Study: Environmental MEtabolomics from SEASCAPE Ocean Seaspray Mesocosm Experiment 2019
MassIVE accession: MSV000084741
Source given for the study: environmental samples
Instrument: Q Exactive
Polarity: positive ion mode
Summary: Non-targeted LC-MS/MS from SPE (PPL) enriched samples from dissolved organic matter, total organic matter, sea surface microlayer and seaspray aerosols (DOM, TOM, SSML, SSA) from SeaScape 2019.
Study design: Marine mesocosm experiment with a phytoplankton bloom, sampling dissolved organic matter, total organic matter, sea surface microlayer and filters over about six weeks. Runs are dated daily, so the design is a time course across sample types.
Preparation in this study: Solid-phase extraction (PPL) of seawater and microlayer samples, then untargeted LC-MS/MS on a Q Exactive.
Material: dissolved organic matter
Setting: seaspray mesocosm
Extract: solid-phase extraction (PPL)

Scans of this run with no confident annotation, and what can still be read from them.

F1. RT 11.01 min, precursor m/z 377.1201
93.0693 5 C7H9+
97.0645 5 C6H9O+
107.0849 6 C8H11+
121.1004 6 C9H13+
135.0797 5 C9H11O+
159.1162 5 C12H15+
173.0951 6 C12H13O+
203.1058 5 C13H15O2+ (C4H7NaO6 lost)
215.1058 5 C14H15O2+ (C3H7NaO6 lost)
253.1210 5
271.1688 5
285.1460 6
295.1669 5
299.1623 6
313.1791 5
317.1385 5
319.1148 11 C15H20NaO6+ (C2H2O2 lost)
331.1533 6
341.1747 6
359.1464 5
359.1825 9
377.1203 100 C17H22NaO8+ (precursor)
Annotation: Ion C17H22NaO8+, likely [M+Na]+ of C17H22O8; structure open.
Structure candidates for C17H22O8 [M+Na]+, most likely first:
- Fusarenon X, CC(=O)OC1C(O)C2OC3C=C(C)C(=O)C(O)C3(CO)C1(C)C21CO1, p=0.18
- CC(=O)OC1C2C3CC(=O)OC3(C)CC2(O)C2(C)C(O)OC(=O)C12C, p=0.10
- something else, p=0.72

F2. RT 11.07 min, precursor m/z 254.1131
180.0400 21 C7H6N3O3+ (C4H10O lost)
208.0712 100 C9H10N3O3+ (C2H6O lost)
Annotation: Ion C11H16N3O4+, likely [M+H]+ of C11H15N3O4; structure open.
Structure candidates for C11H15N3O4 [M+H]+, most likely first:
- diethyl 2-[(1H-pyrazol-5-ylamino)methylidene]propanedioate, CCOC(=O)C(=CNc1ccn[nH]1)C(=O)OCC, p=0.06
- diethyl 2,6-diaminopyridine-3,5-dicarboxylate, CCOC(=O)c1cc(C(=O)OCC)c(N)nc1N, p=0.05
- something else, p=0.89

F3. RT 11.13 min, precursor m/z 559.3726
523.3521 6 C32H47N2O4+ (2 H2O lost)
541.3626 62 C32H49N2O5+ (H2O lost)
542.3660 17
559.3732 100 C32H51N2O6+ (precursor)
Annotation: Tentative composition C32H51N2O6+.
Structure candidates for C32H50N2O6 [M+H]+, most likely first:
- CC1CC(C)CC(C)C(O)C(C#N)=CC=CCC(C2CCCC2C(=O)N2CCOCC2)OC(=O)CC(O)C(C)C1, p=0.12
- CC1(C)CC(C(CC(=O)O)NC(=O)CON=C2C=C3CCC4C(CCC5(C)C4CCC5(C)O)C3(C)CC2)CCO1, p=0.04
- something else, p=0.84
